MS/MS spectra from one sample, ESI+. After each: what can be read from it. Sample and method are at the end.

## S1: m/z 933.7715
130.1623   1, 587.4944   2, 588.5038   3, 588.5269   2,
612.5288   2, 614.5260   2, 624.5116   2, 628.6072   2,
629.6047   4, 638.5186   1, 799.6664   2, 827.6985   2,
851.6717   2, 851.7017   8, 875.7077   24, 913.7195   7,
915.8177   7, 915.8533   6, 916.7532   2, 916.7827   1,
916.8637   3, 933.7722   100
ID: Ion formula probably C60H102NO6+. What was isolated is the M+1 isotope of that ion. RT = 10.1 min

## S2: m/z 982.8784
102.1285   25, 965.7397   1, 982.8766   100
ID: Ion formula probably C63H116NO6+. This scan alone may not settle the call. RT = 10.3 min

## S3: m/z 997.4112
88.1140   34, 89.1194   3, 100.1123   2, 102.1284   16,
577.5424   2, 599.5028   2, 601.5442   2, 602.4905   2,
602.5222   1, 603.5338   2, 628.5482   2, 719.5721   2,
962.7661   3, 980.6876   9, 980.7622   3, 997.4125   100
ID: Small ions: 102.1284 C6H16N+, 100.1123 C6H14N+. RT = 10.4 min

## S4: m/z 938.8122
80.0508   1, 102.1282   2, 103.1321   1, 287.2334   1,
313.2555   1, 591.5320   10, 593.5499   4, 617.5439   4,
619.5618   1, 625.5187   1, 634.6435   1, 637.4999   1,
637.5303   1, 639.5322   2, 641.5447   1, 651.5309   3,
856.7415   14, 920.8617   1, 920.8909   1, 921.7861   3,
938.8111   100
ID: Ion formula probably C60H106NO6+. What was isolated is the M+2 isotope of that ion. RT = 10.5 min

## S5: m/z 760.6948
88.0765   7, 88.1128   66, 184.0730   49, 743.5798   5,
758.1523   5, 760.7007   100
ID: Small ions: 88.1128 C5H14N+, 88.0765 C4H10NO+. RT = 10.5 min

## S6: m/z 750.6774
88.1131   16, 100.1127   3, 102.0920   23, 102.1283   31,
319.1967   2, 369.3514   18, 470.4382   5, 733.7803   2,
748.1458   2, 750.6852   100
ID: Ranked ion formulas (unconfirmed): C50H88NO3+, score 0.81. Small ions: 102.1283 C6H16N+, 102.0920 C5H12NO+, 100.1127 C6H14N+. RT = 10.7 min

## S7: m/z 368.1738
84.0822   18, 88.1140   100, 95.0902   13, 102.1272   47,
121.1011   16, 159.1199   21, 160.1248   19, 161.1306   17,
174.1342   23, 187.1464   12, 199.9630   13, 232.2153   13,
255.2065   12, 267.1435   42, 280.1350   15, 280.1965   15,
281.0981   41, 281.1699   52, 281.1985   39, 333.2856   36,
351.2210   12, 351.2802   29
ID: Small ions: 174.1342 C6H16N5O+, 121.1011 C9H13+, 102.1272 C6H16N+. RT = 10.7 min

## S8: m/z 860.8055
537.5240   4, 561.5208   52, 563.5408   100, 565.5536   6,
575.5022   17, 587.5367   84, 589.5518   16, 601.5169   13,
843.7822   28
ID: Ion formula C55H106NO5+; adduct and structure open. This scan alone may not settle the call. RT = 10.8 min

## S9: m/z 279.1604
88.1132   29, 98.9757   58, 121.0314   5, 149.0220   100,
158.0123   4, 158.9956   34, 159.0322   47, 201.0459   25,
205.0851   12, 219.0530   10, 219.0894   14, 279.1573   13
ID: Probably not a sample metabolite as such: calcium adduct ion, CaC10H27N2O4+. RT = 11.1 min

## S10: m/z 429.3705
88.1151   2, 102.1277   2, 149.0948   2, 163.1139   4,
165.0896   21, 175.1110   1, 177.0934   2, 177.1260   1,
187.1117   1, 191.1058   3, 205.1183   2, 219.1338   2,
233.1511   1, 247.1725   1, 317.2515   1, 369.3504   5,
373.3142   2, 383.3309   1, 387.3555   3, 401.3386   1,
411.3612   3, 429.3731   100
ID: Ion formula C29H49O2+; adduct and structure open. This scan alone may not settle the call. RT = 11.1 min

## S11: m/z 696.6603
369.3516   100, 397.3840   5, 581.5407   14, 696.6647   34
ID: Tentatively the lipid CE 20:1 (C47H82O2, [M+NH4]+). RT = 11.2 min

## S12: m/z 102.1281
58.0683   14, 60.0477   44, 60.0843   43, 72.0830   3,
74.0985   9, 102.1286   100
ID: Ion formula probably C6H16N+. Some main peaks are unassigned, so the spectrum may be mixed. RT = 11.3 min

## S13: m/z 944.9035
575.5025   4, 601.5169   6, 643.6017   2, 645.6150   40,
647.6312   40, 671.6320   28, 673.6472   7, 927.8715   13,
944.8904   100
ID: Ion formula probably C61H118NO5+. RT = 11.5 min

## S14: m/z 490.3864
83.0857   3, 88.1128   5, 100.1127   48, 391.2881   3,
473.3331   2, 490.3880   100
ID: C30H52NO4+; most likely C30H51NO4 as [M+H]+. No structure assigned. RT = 13.0 min

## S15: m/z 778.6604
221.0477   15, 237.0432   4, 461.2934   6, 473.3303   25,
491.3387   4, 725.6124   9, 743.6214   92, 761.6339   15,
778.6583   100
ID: Precursor loses NH3 to 761.6339, H2O + NH3 to 743.6214. RT = 13.3 min

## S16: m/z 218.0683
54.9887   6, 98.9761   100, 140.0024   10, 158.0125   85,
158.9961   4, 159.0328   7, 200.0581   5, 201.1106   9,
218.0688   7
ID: Probably not a sample metabolite as such: calcium adduct ion, CaC5H17NO4Na+. RT = 13.8 min

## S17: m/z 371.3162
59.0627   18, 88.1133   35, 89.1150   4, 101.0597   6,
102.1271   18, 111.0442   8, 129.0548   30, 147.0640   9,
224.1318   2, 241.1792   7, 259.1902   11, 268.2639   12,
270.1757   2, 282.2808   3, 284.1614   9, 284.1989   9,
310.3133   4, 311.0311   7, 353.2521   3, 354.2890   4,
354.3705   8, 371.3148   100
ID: Ion formula probably C22H43O4+. RT = 14.7 min

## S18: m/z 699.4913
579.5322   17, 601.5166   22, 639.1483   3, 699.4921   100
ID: C37H73NaO8P+; most likely C37H73O8P as [M+Na]+. No structure assigned. This scan alone may not settle the call. RT = 14.8 min

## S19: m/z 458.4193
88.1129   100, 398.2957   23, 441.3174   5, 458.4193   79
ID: Ranked ion formulas (unconfirmed): C27H56NO4+, score 0.62. Small ions: 88.1129 C5H14N+. RT = 15.1 min

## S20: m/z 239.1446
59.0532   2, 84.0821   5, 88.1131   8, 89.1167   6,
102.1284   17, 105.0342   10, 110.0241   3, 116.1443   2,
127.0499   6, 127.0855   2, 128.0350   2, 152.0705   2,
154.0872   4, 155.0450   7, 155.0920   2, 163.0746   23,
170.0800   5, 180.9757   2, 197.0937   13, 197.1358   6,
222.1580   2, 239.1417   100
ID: Small ions: 116.1443 C7H18N+, 102.1284 C6H16N+. RT = 15.8 min

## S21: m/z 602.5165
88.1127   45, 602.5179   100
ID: Ranked ion formulas (unconfirmed): C38H68NO4+, score 0.29. Small ions: 88.1127 C5H14N+. RT = 15.9 min

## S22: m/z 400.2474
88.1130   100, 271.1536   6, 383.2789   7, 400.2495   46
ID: Ranked ion formulas (unconfirmed): C17H39NO7P+, score 0.20. Small ions: 88.1130 C5H14N+. RT = 16.0 min

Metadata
Organism: Homo sapiens
Treatment: peak exercise
Clinical group: healthy control
Method: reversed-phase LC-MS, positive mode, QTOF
Material: plasma
Study: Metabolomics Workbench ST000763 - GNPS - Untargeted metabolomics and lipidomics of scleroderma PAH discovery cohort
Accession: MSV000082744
